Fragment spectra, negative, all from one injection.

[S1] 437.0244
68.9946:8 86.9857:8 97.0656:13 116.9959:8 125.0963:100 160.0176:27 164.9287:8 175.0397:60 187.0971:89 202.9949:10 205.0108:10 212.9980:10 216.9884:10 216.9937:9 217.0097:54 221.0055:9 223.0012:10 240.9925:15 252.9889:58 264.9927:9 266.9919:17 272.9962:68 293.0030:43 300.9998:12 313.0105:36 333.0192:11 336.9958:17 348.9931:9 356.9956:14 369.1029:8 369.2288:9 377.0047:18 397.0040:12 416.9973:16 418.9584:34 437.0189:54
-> No confident match or formula. The spectrum may be mixed. Elutes at 359 s. Energy setting: 40.

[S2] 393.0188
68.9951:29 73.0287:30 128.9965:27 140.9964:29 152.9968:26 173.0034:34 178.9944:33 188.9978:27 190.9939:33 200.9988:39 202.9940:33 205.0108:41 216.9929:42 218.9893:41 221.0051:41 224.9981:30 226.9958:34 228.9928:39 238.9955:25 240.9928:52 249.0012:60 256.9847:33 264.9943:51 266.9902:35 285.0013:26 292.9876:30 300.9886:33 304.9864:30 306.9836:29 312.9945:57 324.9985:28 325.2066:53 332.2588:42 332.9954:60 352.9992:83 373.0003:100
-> Neutral losses: C2H4O2 to 332.9954. The spectrum may be mixed. Elutes at 359 s. Energy setting: 40.

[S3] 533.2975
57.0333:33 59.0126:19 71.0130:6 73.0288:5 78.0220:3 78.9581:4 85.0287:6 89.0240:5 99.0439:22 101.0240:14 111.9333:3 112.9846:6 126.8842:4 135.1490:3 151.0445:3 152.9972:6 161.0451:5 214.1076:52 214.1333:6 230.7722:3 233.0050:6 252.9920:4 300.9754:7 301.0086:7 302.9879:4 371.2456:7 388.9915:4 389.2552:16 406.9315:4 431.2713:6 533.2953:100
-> Tentative composition C26H45O11-. Elutes at 359 s. Energy setting: 40.

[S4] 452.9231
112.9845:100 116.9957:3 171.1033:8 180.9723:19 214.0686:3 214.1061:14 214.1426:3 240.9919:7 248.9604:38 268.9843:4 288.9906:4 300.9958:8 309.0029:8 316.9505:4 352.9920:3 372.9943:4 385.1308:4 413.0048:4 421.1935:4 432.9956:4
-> Likely salt cluster ion: C7H7O14Na6-. (p = 0.91) The spectrum may be mixed. Elutes at 359 s. Energy setting: 40.

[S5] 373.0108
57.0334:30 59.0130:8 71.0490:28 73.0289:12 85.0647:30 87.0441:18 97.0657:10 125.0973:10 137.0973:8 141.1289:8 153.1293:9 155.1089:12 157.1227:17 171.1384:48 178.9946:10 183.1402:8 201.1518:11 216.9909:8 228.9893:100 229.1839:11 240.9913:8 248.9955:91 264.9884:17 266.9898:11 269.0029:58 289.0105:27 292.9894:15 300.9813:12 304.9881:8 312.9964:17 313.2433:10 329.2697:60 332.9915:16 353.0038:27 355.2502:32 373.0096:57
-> No confident match or formula. The spectrum may be mixed. Elutes at 360 s. Energy setting: 40.

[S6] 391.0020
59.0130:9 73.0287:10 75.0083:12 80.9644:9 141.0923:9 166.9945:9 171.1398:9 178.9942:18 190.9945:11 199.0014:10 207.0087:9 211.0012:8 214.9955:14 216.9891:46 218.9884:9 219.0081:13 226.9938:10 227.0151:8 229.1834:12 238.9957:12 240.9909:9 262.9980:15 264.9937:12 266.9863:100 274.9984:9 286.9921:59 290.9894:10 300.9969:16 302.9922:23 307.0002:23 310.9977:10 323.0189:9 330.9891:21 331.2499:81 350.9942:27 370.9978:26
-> No confident match or formula. The spectrum may be mixed. Elutes at 360 s. Energy setting: 40.

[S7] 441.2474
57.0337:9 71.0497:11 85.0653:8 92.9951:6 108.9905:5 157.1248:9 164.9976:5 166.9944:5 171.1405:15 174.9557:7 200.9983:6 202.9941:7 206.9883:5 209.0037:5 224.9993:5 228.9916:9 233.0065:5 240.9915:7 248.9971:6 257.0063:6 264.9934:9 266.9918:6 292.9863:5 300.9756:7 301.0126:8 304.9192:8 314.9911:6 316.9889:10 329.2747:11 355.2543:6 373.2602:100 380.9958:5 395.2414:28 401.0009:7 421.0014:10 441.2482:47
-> Tentative composition C21H38NaO8-. This ion alone may not settle the call. The spectrum may be mixed. Elutes at 360 s. Energy setting: 40.

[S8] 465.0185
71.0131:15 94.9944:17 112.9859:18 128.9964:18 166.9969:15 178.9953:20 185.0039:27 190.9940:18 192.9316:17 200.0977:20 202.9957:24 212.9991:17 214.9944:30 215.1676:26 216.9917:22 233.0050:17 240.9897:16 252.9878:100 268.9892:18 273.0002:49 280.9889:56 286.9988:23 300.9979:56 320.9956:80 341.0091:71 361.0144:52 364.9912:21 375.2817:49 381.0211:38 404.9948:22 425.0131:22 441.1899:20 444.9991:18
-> Not annotated. The spectrum may be mixed. Elutes at 360 s. Energy setting: 40.

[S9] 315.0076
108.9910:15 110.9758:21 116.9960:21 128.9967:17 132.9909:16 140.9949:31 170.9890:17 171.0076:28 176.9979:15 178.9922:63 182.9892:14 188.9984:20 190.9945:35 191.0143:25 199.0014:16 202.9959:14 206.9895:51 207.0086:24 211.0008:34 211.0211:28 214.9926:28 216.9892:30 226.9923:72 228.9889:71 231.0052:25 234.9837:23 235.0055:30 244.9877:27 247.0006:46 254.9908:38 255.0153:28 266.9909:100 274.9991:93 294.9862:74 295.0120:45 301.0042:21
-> Likely cobalt adduct ion: CoC7H16N2O6S-. (p = 0.58) The spectrum may be mixed. Elutes at 360 s. Energy setting: 40.

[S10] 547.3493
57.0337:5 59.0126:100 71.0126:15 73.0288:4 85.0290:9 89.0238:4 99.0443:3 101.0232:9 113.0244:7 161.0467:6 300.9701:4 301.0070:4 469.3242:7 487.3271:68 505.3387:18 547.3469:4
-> Tentative composition C28H51O10-. This ion alone may not settle the call. (p = 0.74). Elutes at 360 s. Energy setting: 40.
Annotated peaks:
- 57.0337 C3H5O-
- 59.0126 C2H3O2-
- 71.0126 C3H3O2-
- 73.0288 C3H5O2-
- 85.0290 C4H5O2-
- 89.0238 C3H5O3-
- 101.0232 C4H5O3-
- 113.0244 C5H5O3-
- 547.3469 precursor

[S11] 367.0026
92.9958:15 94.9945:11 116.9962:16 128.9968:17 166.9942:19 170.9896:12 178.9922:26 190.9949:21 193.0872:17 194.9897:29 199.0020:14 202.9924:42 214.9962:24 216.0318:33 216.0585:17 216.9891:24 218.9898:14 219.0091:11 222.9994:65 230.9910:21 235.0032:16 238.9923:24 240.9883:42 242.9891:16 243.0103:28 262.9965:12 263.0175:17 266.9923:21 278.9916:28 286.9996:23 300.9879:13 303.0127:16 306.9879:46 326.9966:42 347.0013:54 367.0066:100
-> Likely metal adduct ion. (p = 0.60) The spectrum may be mixed. Elutes at 361 s. Energy setting: 40.

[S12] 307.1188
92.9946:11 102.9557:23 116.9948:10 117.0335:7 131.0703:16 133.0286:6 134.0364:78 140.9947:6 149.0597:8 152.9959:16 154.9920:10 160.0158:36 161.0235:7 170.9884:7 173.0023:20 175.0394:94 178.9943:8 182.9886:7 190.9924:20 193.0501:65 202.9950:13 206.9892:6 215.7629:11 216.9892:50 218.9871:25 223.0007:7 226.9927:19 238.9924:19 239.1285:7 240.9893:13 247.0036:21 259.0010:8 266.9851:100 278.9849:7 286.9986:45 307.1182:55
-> Composition C16H19O6-; not identified further. Much of the strong signal is not assigned to this ion. The spectrum may be mixed. Elutes at 362 s. Energy setting: 40.

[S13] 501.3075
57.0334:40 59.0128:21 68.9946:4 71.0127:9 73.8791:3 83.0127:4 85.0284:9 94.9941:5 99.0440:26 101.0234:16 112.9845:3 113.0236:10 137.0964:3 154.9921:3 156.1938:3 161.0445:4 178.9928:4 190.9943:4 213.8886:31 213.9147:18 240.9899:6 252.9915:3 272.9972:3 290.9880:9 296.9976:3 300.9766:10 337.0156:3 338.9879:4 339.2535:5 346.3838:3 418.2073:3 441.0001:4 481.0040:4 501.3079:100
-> Unassigned. The spectrum may be mixed. Elutes at 362 s. Energy setting: 40.

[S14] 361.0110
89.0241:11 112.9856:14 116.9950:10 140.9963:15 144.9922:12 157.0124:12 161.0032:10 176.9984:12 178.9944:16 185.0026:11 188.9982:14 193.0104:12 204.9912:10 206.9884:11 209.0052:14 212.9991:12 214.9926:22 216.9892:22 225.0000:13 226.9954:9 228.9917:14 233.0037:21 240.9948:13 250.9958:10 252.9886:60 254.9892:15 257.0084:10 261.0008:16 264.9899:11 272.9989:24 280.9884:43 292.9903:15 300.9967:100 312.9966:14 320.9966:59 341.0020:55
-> Neutral losses: HF to 341.0020. The spectrum may be mixed. Elutes at 362 s. Energy setting: 40.

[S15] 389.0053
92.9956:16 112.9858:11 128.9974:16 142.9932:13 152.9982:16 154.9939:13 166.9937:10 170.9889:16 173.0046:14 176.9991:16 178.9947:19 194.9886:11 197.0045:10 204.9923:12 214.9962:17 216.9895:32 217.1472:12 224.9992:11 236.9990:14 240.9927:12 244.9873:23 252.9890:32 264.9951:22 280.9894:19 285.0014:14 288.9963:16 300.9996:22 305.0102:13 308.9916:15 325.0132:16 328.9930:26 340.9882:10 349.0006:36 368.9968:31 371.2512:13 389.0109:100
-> Neutral losses: HF to 368.9968. The spectrum may be mixed. Elutes at 363 s. Energy setting: 40.

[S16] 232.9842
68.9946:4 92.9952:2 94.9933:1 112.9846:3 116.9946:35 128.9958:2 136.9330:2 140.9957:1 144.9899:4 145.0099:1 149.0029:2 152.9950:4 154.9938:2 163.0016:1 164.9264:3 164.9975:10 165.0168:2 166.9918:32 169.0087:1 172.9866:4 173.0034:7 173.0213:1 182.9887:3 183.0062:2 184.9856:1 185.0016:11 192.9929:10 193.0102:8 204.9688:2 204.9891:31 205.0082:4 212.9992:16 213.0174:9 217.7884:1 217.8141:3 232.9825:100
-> Tentative composition C7F7O-. Elutes at 363 s. Energy setting: 40.

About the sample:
Organism: Triticum aestivum
Mass spectrometer: Thermo Q Exactive HF-X Orbitrap
Sample metadata: strain: Zhengmai 7698; method: negative polarity, C18; extract: 80% methanol; material: grain; cultivar: ZM7698; chromatography: Reversed phase; Thermo Hypersil GOLD C18 (100 x 2.1mm, 1.9um)
Dataset: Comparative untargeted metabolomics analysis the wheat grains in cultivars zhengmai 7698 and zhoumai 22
